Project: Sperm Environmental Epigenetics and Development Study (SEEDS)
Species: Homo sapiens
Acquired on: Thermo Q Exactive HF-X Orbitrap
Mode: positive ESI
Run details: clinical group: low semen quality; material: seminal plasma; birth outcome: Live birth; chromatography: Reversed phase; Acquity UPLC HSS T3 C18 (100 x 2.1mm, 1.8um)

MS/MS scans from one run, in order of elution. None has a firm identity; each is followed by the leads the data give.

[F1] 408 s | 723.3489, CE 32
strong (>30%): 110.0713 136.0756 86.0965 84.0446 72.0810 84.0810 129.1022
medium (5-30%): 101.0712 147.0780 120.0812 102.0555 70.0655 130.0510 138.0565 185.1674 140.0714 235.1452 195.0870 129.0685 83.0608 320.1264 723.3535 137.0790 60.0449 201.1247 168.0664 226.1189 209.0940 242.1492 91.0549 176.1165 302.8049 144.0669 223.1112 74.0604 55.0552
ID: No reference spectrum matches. No confident formula. By mass alone: 136.0756 C8H10NO+, 129.1022 C6H13N2O+, 120.0812 C8H10N+, 110.0713 C5H8N3+, 102.0555 C4H8NO2+, 101.0712 C4H9N2O+, 91.0549 C7H7+, 86.0965 C5H12N+, 84.0810 C5H10N+, 84.0446 C4H6NO+, 83.0608 C4H7N2+, 74.0604 C3H8NO+, 72.0810 C4H10N+, 70.0655 C4H8N+, 60.0449 C2H6NO+. Often a marker: 136.0756 (tyrosine immonium), 120.0812 (phenylalanine immonium), 110.0713 (histidine immonium); isomers are possible. The spectrum may be mixed.

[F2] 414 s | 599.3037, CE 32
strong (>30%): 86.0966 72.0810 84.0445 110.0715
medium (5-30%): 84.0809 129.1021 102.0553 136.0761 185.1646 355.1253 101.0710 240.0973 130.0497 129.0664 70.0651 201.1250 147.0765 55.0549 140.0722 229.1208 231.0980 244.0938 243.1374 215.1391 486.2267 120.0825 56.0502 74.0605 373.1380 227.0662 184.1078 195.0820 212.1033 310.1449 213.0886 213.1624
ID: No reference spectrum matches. Ranked ion formulas (unconfirmed): C26H43N6O10+ 0.13. By mass alone: 147.0765 C5H11N2O3+, 136.0761 C8H10NO+, 130.0497 C5H8NO3+, 129.1021 C6H13N2O+, 129.0664 C5H9N2O2+, 110.0715 C5H8N3+, 102.0553 C4H8NO2+, 101.0710 C4H9N2O+, 86.0966 C5H12N+, 84.0809 C5H10N+, 84.0445 C4H6NO+, 74.0605 C3H8NO+, 72.0810 C4H10N+, 70.0651 C4H8N+. Often a marker: 136.0761 (tyrosine immonium), 110.0715 (histidine immonium), 86.0966 (leucine or isoleucine immonium); isomers are possible. The spectrum may be mixed.

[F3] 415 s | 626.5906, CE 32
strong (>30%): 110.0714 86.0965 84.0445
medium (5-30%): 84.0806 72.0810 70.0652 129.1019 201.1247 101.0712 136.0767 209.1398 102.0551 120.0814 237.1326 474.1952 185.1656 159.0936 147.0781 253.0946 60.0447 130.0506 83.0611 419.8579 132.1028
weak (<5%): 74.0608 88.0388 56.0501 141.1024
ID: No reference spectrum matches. No confident formula. By mass alone: 120.0814 C8H10N+, 110.0714 C5H8N3+, 102.0551 C4H8NO2+, 101.0712 C4H9N2O+, 86.0965 C5H12N+, 84.0806 C5H10N+, 84.0445 C4H6NO+, 72.0810 C4H10N+, 70.0652 C4H8N+, 60.0447 C2H6NO+. Often a marker: 110.0714 (histidine immonium), 86.0965 (leucine or isoleucine immonium), 84.0806 (lysine or pipecolate immonium); isomers are possible. The spectrum may be mixed.

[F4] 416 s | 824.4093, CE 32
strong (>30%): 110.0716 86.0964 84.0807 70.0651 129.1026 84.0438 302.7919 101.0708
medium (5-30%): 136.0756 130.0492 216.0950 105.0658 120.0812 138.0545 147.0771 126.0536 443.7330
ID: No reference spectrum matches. No confident formula. By mass alone: 147.0771 C5H11N2O3+, 136.0756 C8H10NO+, 129.1026 C6H13N2O+, 120.0812 C8H10N+, 110.0716 C5H8N3+, 105.0658 C3H9N2O2+, 101.0708 C4H9N2O+, 86.0964 C5H12N+, 84.0807 C5H10N+, 70.0651 C4H8N+. Often a marker: 136.0756 (tyrosine immonium), 120.0812 (phenylalanine immonium), 110.0716 (histidine immonium); isomers are possible.

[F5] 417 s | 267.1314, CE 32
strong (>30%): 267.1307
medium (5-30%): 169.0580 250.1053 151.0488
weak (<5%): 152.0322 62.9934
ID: [M+Na]+ of C11H20N2O4; a weak lead is isocaproylglutamine, CC(C)CCC(=O)NC(CCC(N)=O)C(=O)O or something close to it. Class: Carboxylic acids and derivatives. Confidence 0.50.
Chance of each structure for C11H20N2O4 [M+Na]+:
- isocaproylglutamine, CC(C)CCC(=O)NC(CCC(N)=O)C(=O)O (0.12)
- hexanoylglutamine, CCCCCC(=O)NC(CCC(N)=O)C(=O)O (0.09)
- none of these (0.79)
Assigned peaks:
- m/z 151.0488 C5H8N2NaO2+
- m/z 152.0322 C5H7NNaO3+
- m/z 169.0580 C5H10N2NaO3+ (loss of C6H10O)
- m/z 250.1053 C11H17NNaO4+ (loss of NH3)
- m/z 267.1307 precursor

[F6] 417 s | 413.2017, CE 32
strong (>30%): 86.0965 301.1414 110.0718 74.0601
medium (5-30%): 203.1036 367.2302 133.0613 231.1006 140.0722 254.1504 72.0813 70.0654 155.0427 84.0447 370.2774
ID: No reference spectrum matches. No confident formula. By mass alone: 86.0965 C5H12N+, 84.0447 C4H6NO+, 74.0601 C3H8NO+, 72.0813 C4H10N+, 70.0654 C4H8N+. Often a marker: 86.0965 (leucine or isoleucine immonium); isomers are possible. The spectrum may be mixed.

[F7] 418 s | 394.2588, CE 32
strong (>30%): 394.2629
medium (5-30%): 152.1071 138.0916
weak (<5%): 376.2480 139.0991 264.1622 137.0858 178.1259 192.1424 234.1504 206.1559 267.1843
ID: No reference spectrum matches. No confident formula. Precursor loses H2O to 376.2480. By mass alone: 152.1071 C9H14NO+, 138.0916 C8H12NO+.

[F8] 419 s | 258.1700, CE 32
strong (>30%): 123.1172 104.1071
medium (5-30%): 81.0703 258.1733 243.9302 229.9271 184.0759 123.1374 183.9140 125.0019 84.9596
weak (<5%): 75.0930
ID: Tentative composition C13H24NO4+. This ion alone may not settle the call. Confidence 0.69.
Assigned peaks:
- m/z 81.0703 C6H9+
- m/z 104.1071 C5H14NO+
- m/z 123.1172 C9H15+

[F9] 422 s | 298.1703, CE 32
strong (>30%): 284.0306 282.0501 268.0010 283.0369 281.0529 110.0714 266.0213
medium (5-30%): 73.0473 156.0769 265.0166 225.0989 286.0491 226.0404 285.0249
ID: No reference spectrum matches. No confident formula. By mass alone: 110.0714 C5H8N3+. Often a marker: 110.0714 (histidine immonium); isomers are possible.

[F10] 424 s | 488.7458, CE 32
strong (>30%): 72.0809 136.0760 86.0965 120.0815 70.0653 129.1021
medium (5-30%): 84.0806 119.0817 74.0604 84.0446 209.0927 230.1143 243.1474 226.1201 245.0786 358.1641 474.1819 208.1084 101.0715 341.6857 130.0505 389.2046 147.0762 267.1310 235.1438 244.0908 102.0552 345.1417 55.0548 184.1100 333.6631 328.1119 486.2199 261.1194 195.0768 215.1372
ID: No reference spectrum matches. No confident formula. By mass alone: 147.0762 C5H11N2O3+, 136.0760 C8H10NO+, 130.0505 C5H8NO3+, 129.1021 C6H13N2O+, 119.0817 C4H11N2O2+, 102.0552 C4H8NO2+, 101.0715 C4H9N2O+, 86.0965 C5H12N+, 84.0806 C5H10N+, 84.0446 C4H6NO+, 74.0604 C3H8NO+, 72.0809 C4H10N+, 70.0653 C4H8N+, 55.0548 C4H7+. Often a marker: 136.0760 (tyrosine immonium), 86.0965 (leucine or isoleucine immonium), 84.0806 (lysine or pipecolate immonium); isomers are possible. The spectrum may be mixed.

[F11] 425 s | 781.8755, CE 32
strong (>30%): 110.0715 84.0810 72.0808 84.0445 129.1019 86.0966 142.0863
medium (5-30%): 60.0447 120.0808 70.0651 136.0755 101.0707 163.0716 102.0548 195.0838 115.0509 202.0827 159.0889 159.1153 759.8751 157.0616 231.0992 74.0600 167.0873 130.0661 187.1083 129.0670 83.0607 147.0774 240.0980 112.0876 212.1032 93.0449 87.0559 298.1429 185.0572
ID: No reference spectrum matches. No confident formula. By mass alone: 142.0863 C7H12NO2+, 136.0755 C8H10NO+, 120.0808 C8H10N+, 115.0509 C4H7N2O2+, 110.0715 C5H8N3+, 102.0548 C4H8NO2+, 101.0707 C4H9N2O+, 93.0449 C5H5N2+, 87.0559 C3H7N2O+, 86.0966 C5H12N+, 84.0810 C5H10N+, 84.0445 C4H6NO+, 83.0607 C4H7N2+, 74.0600 C3H8NO+, 72.0808 C4H10N+, 70.0651 C4H8N+, 60.0447 C2H6NO+. Often a marker: 136.0755 (tyrosine immonium), 120.0808 (phenylalanine immonium), 110.0715 (histidine immonium); isomers are possible. The spectrum may be mixed.

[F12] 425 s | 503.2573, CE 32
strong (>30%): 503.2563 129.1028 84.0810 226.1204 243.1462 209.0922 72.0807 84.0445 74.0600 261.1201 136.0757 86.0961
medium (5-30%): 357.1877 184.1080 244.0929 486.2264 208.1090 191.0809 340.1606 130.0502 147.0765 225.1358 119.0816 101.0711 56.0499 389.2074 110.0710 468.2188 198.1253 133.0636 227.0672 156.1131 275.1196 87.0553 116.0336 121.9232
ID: Tentative composition C19H35N8O8+. Confidence 0.53. The spectrum may be mixed.
Assigned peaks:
- m/z 56.0499 C3H6N+
- m/z 72.0807 C4H10N+
- m/z 74.0600 C3H8NO+
- m/z 84.0445 C4H6NO+
- m/z 84.0810 C5H10N+
- m/z 86.0961 C5H12N+
- m/z 87.0553 C3H7N2O+
- m/z 101.0711 C4H9N2O+
- m/z 110.0710 C5H8N3+
- m/z 116.0336 C4H6NO3+
- m/z 119.0816 C4H11N2O2+
- m/z 129.1028 C6H13N2O+
- m/z 130.0502 C5H8NO3+
- m/z 136.0757 C8H10NO+
- m/z 147.0765 C5H11N2O3+
- m/z 156.1131 C7H14N3O+
- m/z 184.1080 C8H14N3O2+
- m/z 191.0809 C10H11N2O2+
- m/z 208.1090 C10H14N3O2+
- m/z 209.0922 C10H13N2O3+
- m/z 226.1204 C12H18O4+•
- m/z 243.1462 C10H19N4O3+
- m/z 244.0929 C9H14N3O5+
- m/z 275.1196 C6H19N4O8+
- m/z 357.1877 C14H25N6O5+
- m/z 468.2188 C19H30N7O7+ (loss of H2O + NH3)
- m/z 503.2563 precursor

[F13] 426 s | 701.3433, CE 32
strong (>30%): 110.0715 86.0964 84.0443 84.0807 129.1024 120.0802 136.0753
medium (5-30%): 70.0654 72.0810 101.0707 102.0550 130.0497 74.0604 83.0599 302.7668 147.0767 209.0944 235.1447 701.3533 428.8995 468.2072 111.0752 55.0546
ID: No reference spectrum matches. Ranked ion formulas (unconfirmed): C40H48F2N4O3P+ 0.39; C39H44F3N6O3+ 0.37; C37H49F3N4O4P+ 0.21. By mass alone: 147.0767 C5H11N2O3+, 130.0497 C5H8NO3+, 129.1024 C6H13N2O+, 110.0715 C5H8N3+, 102.0550 C4H8NO2+, 101.0707 C4H9N2O+, 86.0964 C5H12N+, 84.0807 C5H10N+, 84.0443 C4H6NO+, 83.0599 C4H7N2+, 74.0604 C3H8NO+, 72.0810 C4H10N+, 70.0654 C4H8N+, 55.0546 C4H7+. Often a marker: 110.0715 (histidine immonium), 86.0964 (leucine or isoleucine immonium), 84.0807 (lysine or pipecolate immonium); isomers are possible.

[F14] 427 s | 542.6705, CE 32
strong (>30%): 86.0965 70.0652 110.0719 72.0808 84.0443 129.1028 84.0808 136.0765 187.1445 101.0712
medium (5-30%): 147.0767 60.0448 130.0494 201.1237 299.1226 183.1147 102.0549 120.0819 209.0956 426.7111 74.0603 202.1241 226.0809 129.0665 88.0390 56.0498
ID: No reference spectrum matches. No confident formula. By mass alone: 147.0767 C5H11N2O3+, 130.0494 C5H8NO3+, 129.1028 C6H13N2O+, 129.0665 C5H9N2O2+, 102.0549 C4H8NO2+, 101.0712 C4H9N2O+, 88.0390 C3H6NO2+, 86.0965 C5H12N+, 84.0808 C5H10N+, 84.0443 C4H6NO+, 74.0603 C3H8NO+, 72.0808 C4H10N+, 70.0652 C4H8N+, 60.0448 C2H6NO+, 56.0498 C3H6N+. Often a marker: 86.0965 (leucine or isoleucine immonium), 84.0808 (lysine or pipecolate immonium), 84.0443 (glutamate or glutamine fragment); isomers are possible. The spectrum may be mixed.

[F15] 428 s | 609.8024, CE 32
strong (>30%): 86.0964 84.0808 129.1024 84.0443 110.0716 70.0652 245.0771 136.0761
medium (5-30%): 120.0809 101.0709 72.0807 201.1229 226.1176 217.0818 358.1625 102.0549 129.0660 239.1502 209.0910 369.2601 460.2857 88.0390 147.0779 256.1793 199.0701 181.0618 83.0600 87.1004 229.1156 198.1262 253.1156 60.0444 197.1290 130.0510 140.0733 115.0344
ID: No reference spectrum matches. No confident formula. By mass alone: 136.0761 C8H10NO+, 129.1024 C6H13N2O+, 129.0660 C5H9N2O2+, 120.0809 C8H10N+, 110.0716 C5H8N3+, 102.0549 C4H8NO2+, 101.0709 C4H9N2O+, 88.0390 C3H6NO2+, 86.0964 C5H12N+, 84.0808 C5H10N+, 84.0443 C4H6NO+, 83.0600 C4H7N2+, 72.0807 C4H10N+, 70.0652 C4H8N+, 60.0444 C2H6NO+. Often a marker: 136.0761 (tyrosine immonium), 120.0809 (phenylalanine immonium), 110.0716 (histidine immonium); isomers are possible. The spectrum may be mixed.
